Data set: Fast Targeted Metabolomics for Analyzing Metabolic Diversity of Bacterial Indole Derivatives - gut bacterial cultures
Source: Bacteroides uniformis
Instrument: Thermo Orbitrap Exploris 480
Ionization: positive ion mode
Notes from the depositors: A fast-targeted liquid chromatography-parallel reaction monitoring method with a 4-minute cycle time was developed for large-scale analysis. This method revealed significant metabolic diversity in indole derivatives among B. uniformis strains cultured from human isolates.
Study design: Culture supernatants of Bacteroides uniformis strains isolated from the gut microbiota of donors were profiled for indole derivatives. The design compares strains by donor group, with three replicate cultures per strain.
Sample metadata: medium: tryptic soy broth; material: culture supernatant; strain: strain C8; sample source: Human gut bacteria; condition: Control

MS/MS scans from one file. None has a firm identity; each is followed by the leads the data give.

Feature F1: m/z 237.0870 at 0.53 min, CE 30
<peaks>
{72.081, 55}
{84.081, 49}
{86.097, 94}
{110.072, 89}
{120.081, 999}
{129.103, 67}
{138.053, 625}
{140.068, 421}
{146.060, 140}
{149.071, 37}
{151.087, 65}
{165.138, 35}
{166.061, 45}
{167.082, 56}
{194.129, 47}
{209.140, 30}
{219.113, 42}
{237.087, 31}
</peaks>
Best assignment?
Best ion formula, uncertain: C11H13N2O4+.
Peak formulas, by exact mass: 84.081: C5H10N+; 120.081: C8H10N+; 146.060: C9H8NO+ loss of C2H5NO3; 151.087: C8H11N2O+ loss of C3H2O3; 167.082: C8H11N2O2+ loss of C3H2O2; 237.087: C11H13N2O4+ precursor

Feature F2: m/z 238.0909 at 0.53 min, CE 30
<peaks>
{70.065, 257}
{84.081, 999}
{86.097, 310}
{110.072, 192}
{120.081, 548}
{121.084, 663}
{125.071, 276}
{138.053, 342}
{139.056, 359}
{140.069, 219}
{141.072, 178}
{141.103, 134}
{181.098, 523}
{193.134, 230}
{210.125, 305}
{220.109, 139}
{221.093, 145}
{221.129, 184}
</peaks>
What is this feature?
Low-mass fragments fit 120.081 C8H10N+, 110.072 C5H8N3+, 86.097 C5H12N+, 84.081 C5H10N+, 70.065 C4H8N+. Possible markers: 120.081 (phenylalanine immonium), 110.072 (histidine immonium), 86.097 (leucine or isoleucine immonium). No confident formula. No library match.

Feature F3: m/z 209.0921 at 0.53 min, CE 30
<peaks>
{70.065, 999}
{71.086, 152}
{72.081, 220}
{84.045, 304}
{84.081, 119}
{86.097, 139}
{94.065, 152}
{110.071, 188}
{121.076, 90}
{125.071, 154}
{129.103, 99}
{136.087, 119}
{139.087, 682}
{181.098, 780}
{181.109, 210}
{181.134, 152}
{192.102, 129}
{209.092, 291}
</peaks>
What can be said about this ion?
Tentatively Kynurenine, Nc1ccccc1C(=O)CC(N)C(=O)O (C10H12N2O3, [M+H]+).
Possible structures (probability): Kynurenine, Nc1ccccc1C(=O)CC(N)C(=O)O as [M+H]+ 60%; Cyclo(Pro-Glu), O=C(O)CCC1NC(=O)C2CCCN2C1=O as [M+H-H2O]+ 5%; none of these 35%
Peak formulas, by exact mass: 70.065: C4H8N+; 72.081: C4H10N+; 84.045: C4H6NO+; 84.081: C5H10N+; 94.065: C6H8N+; 121.076: C7H9N2+ loss of C3H4O3; 125.071: C6H9N2O+ loss of C4H4O2; 139.087: C7H11N2O+ loss of C3H2O2; 181.098: C9H13N2O2+ loss of CO; 209.092: C10H13N2O3+ precursor

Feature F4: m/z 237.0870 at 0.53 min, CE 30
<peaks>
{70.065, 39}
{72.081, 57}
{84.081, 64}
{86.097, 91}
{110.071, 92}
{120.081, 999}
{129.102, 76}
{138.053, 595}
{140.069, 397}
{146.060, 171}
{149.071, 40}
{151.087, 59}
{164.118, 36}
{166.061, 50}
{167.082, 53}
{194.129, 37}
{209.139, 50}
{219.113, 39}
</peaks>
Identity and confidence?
Best ion formula, uncertain: C11H13N2O4+.
Peak formulas, by exact mass: 84.081: C5H10N+; 120.081: C8H10N+; 146.060: C9H8NO+ loss of C2H5NO3; 151.087: C8H11N2O+ loss of C3H2O3; 167.082: C8H11N2O2+ loss of C3H2O2

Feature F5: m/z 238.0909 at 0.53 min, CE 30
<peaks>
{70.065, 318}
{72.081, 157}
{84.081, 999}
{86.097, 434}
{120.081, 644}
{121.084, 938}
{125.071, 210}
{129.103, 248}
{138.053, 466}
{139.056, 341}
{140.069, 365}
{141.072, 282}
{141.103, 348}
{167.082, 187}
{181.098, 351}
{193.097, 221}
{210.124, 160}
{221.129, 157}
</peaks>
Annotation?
Low-mass fragments fit 120.081 C8H10N+, 86.097 C5H12N+, 84.081 C5H10N+, 72.081 C4H10N+, 70.065 C4H8N+. Possible markers: 120.081 (phenylalanine immonium), 86.097 (leucine or isoleucine immonium), 84.081 (lysine or pipecolate immonium). No confident formula. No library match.

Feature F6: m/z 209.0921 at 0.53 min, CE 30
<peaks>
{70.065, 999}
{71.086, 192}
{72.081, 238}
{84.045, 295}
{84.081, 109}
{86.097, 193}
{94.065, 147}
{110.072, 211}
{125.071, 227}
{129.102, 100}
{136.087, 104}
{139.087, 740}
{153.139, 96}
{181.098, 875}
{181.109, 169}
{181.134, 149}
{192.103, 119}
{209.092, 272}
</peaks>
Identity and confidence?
Tentatively Kynurenine, Nc1ccccc1C(=O)CC(N)C(=O)O (C10H12N2O3, [M+H]+).
Possible structures (probability): Kynurenine, Nc1ccccc1C(=O)CC(N)C(=O)O as [M+H]+ 60%; Cyclo(Pro-Glu), O=C(O)CCC1NC(=O)C2CCCN2C1=O as [M+H-H2O]+ 5%; none of these 35%
Peak formulas, by exact mass: 70.065: C4H8N+; 72.081: C4H10N+; 84.045: C4H6NO+; 84.081: C5H10N+; 94.065: C6H8N+; 125.071: C6H9N2O+ loss of C4H4O2; 139.087: C7H11N2O+ loss of C3H2O2; 181.098: C9H13N2O2+ loss of CO; 209.092: C10H13N2O3+ precursor

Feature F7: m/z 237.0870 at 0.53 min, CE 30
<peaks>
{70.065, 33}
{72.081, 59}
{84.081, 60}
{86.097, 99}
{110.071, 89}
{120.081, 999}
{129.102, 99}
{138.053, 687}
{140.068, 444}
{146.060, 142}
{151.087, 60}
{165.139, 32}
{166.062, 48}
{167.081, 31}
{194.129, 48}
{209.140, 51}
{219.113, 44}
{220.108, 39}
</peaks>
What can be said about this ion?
Best ion formula, uncertain: C11H13N2O4+.
Peak formulas, by exact mass: 84.081: C5H10N+; 120.081: C8H10N+; 146.060: C9H8NO+ loss of C2H5NO3; 151.087: C8H11N2O+ loss of C3H2O3

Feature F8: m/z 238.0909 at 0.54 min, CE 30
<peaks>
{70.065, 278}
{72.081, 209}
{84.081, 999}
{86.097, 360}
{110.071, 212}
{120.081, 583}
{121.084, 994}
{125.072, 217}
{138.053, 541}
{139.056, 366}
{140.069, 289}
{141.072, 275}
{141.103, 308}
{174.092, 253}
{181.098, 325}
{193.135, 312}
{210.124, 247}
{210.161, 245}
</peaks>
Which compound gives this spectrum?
Low-mass fragments fit 120.081 C8H10N+, 110.071 C5H8N3+, 86.097 C5H12N+, 84.081 C5H10N+, 72.081 C4H10N+, 70.065 C4H8N+. Possible markers: 120.081 (phenylalanine immonium), 110.071 (histidine immonium), 86.097 (leucine or isoleucine immonium). No confident formula. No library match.

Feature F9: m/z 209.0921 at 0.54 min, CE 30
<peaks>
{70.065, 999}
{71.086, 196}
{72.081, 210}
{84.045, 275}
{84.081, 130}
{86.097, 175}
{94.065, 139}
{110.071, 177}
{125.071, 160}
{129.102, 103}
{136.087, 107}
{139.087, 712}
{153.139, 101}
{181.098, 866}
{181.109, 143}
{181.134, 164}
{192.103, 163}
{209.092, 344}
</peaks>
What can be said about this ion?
Tentatively Kynurenine, Nc1ccccc1C(=O)CC(N)C(=O)O (C10H12N2O3, [M+H]+).
Possible structures (probability): Kynurenine, Nc1ccccc1C(=O)CC(N)C(=O)O as [M+H]+ 60%; Cyclo(Pro-Glu), O=C(O)CCC1NC(=O)C2CCCN2C1=O as [M+H-H2O]+ 5%; none of these 35%
Peak formulas, by exact mass: 70.065: C4H8N+; 72.081: C4H10N+; 84.045: C4H6NO+; 84.081: C5H10N+; 94.065: C6H8N+; 125.071: C6H9N2O+ loss of C4H4O2; 139.087: C7H11N2O+ loss of C3H2O2; 181.098: C9H13N2O2+ loss of CO; 209.092: C10H13N2O3+ precursor

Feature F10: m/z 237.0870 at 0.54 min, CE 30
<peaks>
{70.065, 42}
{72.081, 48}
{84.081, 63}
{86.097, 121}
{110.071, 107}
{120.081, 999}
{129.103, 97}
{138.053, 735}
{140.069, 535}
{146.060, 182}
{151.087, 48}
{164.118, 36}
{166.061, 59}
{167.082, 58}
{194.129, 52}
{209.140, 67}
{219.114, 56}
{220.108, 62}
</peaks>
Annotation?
Best ion formula, uncertain: C11H13N2O4+.

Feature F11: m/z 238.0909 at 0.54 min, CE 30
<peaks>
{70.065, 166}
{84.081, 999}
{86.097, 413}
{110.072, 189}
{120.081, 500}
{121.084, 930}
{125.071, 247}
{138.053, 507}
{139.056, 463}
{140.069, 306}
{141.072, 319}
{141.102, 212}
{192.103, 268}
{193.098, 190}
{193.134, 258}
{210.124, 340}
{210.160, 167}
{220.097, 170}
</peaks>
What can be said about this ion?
Low-mass fragments fit 120.081 C8H10N+, 110.072 C5H8N3+, 86.097 C5H12N+, 84.081 C5H10N+, 70.065 C4H8N+. Possible markers: 120.081 (phenylalanine immonium), 110.072 (histidine immonium), 86.097 (leucine or isoleucine immonium). No confident formula. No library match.

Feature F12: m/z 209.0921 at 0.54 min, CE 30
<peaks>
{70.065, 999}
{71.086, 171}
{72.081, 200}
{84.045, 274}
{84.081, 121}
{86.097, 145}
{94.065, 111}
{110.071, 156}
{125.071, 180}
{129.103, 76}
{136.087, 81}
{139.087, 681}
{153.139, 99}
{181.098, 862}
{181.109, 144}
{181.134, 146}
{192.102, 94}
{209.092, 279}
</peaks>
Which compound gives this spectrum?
Tentatively Kynurenine, Nc1ccccc1C(=O)CC(N)C(=O)O (C10H12N2O3, [M+H]+).
Possible structures (probability): Kynurenine, Nc1ccccc1C(=O)CC(N)C(=O)O as [M+H]+ 60%; Cyclo(Pro-Glu), O=C(O)CCC1NC(=O)C2CCCN2C1=O as [M+H-H2O]+ 5%; none of these 35%
Peak formulas, by exact mass: 70.065: C4H8N+; 72.081: C4H10N+; 84.045: C4H6NO+; 84.081: C5H10N+; 94.065: C6H8N+; 125.071: C6H9N2O+ loss of C4H4O2; 139.087: C7H11N2O+ loss of C3H2O2; 181.098: C9H13N2O2+ loss of CO; 209.092: C10H13N2O3+ precursor

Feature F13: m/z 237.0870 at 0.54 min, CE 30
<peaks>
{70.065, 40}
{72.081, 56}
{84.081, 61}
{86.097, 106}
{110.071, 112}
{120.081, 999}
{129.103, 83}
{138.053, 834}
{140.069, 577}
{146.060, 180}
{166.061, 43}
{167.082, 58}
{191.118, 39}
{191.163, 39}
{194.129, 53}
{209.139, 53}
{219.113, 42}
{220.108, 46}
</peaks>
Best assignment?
Best ion formula, uncertain: C11H13N2O4+.

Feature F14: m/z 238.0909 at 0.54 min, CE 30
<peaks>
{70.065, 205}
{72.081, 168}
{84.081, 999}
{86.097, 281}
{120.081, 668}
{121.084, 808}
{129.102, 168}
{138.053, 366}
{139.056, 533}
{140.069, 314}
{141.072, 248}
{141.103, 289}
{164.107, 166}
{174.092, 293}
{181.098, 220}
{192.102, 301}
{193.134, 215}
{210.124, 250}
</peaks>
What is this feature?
Low-mass fragments fit 164.107 C10H14NO+, 120.081 C8H10N+, 86.097 C5H12N+, 84.081 C5H10N+, 72.081 C4H10N+, 70.065 C4H8N+. Possible markers: 120.081 (phenylalanine immonium), 86.097 (leucine or isoleucine immonium), 84.081 (lysine or pipecolate immonium). No confident formula. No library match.

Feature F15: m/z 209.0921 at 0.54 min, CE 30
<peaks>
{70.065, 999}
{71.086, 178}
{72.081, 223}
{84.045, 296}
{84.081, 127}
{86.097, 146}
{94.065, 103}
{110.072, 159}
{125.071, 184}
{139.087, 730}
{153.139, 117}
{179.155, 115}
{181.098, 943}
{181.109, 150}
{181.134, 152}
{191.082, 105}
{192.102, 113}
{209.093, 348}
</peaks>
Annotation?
Tentatively Kynurenine, Nc1ccccc1C(=O)CC(N)C(=O)O (C10H12N2O3, [M+H]+).
Possible structures (probability): Kynurenine, Nc1ccccc1C(=O)CC(N)C(=O)O as [M+H]+ 60%; Cyclo(Pro-Glu), O=C(O)CCC1NC(=O)C2CCCN2C1=O as [M+H-H2O]+ 5%; none of these 35%
Peak formulas, by exact mass: 70.065: C4H8N+; 72.081: C4H10N+; 84.045: C4H6NO+; 84.081: C5H10N+; 94.065: C6H8N+; 125.071: C6H9N2O+ loss of C4H4O2; 139.087: C7H11N2O+ loss of C3H2O2; 181.098: C9H13N2O2+ loss of CO; 191.082: C10H11N2O2+ loss of H2O; 209.093: C10H13N2O3+ precursor

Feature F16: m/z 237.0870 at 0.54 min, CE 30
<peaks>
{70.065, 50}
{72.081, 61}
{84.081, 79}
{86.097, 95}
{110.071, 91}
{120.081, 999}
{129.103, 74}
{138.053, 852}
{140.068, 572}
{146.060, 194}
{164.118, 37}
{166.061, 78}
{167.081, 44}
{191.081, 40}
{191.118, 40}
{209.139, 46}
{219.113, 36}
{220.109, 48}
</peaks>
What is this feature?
Best ion formula, uncertain: C11H13N2O4+.

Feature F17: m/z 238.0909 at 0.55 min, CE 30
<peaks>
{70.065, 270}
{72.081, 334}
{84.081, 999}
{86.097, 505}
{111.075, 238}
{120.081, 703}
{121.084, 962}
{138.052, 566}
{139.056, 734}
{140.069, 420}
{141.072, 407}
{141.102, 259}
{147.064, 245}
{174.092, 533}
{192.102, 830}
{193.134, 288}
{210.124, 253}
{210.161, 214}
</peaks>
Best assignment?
Low-mass fragments fit 120.081 C8H10N+, 86.097 C5H12N+, 84.081 C5H10N+, 72.081 C4H10N+, 70.065 C4H8N+. Possible markers: 120.081 (phenylalanine immonium), 86.097 (leucine or isoleucine immonium), 84.081 (lysine or pipecolate immonium). No confident formula. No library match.

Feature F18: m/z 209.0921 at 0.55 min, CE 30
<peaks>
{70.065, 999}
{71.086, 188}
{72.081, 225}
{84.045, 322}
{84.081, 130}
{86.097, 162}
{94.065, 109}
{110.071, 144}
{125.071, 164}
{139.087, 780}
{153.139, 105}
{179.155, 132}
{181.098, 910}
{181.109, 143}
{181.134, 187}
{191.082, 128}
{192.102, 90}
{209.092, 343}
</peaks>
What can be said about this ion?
Tentatively Kynurenine, Nc1ccccc1C(=O)CC(N)C(=O)O (C10H12N2O3, [M+H]+).
Possible structures (probability): Kynurenine, Nc1ccccc1C(=O)CC(N)C(=O)O as [M+H]+ 60%; Cyclo(Pro-Glu), O=C(O)CCC1NC(=O)C2CCCN2C1=O as [M+H-H2O]+ 5%; none of these 35%
Peak formulas, by exact mass: 70.065: C4H8N+; 72.081: C4H10N+; 84.045: C4H6NO+; 84.081: C5H10N+; 94.065: C6H8N+; 125.071: C6H9N2O+ loss of C4H4O2; 139.087: C7H11N2O+ loss of C3H2O2; 181.098: C9H13N2O2+ loss of CO; 191.082: C10H11N2O2+ loss of H2O; 209.092: C10H13N2O3+ precursor

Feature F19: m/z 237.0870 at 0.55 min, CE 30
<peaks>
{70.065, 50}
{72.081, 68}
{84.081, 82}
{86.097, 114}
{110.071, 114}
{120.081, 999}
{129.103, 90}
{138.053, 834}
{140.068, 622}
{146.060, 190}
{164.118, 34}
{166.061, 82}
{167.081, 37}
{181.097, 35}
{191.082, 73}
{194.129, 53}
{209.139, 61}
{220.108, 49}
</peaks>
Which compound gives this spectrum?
Best ion formula, uncertain: C11H13N2O4+.

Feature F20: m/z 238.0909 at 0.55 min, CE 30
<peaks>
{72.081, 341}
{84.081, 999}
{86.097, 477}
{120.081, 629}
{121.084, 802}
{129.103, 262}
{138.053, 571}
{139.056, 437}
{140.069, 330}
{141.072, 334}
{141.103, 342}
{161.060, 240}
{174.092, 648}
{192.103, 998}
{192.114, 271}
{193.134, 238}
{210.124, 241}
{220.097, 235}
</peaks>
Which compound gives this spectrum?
Low-mass fragments fit 120.081 C8H10N+, 86.097 C5H12N+, 84.081 C5H10N+, 72.081 C4H10N+. Possible markers: 120.081 (phenylalanine immonium), 86.097 (leucine or isoleucine immonium), 84.081 (lysine or pipecolate immonium). No confident formula. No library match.

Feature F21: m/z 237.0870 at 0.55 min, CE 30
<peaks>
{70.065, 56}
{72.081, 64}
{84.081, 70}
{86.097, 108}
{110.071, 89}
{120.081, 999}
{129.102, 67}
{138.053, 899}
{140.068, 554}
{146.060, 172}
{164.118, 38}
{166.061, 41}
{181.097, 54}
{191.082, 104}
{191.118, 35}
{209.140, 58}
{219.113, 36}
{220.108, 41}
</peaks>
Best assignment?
Best ion formula, uncertain: C11H13N2O4+.

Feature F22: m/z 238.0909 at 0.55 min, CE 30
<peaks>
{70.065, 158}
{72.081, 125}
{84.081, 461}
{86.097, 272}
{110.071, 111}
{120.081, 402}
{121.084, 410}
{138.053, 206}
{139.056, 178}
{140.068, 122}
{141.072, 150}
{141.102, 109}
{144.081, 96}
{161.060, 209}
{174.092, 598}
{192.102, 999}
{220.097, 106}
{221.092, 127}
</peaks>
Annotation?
Low-mass fragments fit 144.081 C10H10N+, 120.081 C8H10N+, 110.071 C5H8N3+, 86.097 C5H12N+, 84.081 C5H10N+, 72.081 C4H10N+, 70.065 C4H8N+. Possible markers: 120.081 (phenylalanine immonium), 86.097 (leucine or isoleucine immonium), 84.081 (lysine or pipecolate immonium). No confident formula. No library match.

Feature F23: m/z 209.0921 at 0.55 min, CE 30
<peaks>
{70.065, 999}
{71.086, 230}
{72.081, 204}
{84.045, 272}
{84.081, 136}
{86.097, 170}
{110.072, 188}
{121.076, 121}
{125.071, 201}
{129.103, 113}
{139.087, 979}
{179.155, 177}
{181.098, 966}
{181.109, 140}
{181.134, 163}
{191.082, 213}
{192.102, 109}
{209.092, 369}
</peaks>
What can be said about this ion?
Tentatively Kynurenine, Nc1ccccc1C(=O)CC(N)C(=O)O (C10H12N2O3, [M+H]+).
Possible structures (probability): Kynurenine, Nc1ccccc1C(=O)CC(N)C(=O)O as [M+H]+ 60%; Cyclo(Pro-Glu), O=C(O)CCC1NC(=O)C2CCCN2C1=O as [M+H-H2O]+ 5%; none of these 35%
Peak formulas, by exact mass: 70.065: C4H8N+; 72.081: C4H10N+; 84.045: C4H6NO+; 84.081: C5H10N+; 121.076: C7H9N2+ loss of C3H4O3; 125.071: C6H9N2O+ loss of C4H4O2; 139.087: C7H11N2O+ loss of C3H2O2; 181.098: C9H13N2O2+ loss of CO; 191.082: C10H11N2O2+ loss of H2O; 209.092: C10H13N2O3+ precursor

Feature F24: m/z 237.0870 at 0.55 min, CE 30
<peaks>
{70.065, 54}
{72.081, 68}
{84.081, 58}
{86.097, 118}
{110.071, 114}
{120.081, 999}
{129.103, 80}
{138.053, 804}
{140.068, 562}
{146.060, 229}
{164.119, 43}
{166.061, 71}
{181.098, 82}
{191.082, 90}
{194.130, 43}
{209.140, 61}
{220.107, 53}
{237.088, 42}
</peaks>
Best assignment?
Best ion formula, uncertain: C11H13N2O4+.

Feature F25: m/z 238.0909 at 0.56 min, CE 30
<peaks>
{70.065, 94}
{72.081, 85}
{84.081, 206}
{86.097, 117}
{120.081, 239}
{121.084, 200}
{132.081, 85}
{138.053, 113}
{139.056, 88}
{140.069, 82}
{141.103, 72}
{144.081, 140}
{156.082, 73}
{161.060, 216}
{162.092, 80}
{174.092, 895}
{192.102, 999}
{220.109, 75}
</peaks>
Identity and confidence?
Low-mass fragments fit 144.081 C10H10N+, 132.081 C9H10N+, 120.081 C8H10N+, 86.097 C5H12N+, 84.081 C5H10N+, 72.081 C4H10N+, 70.065 C4H8N+. Possible markers: 120.081 (phenylalanine immonium), 84.081 (lysine or pipecolate immonium). No confident formula. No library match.
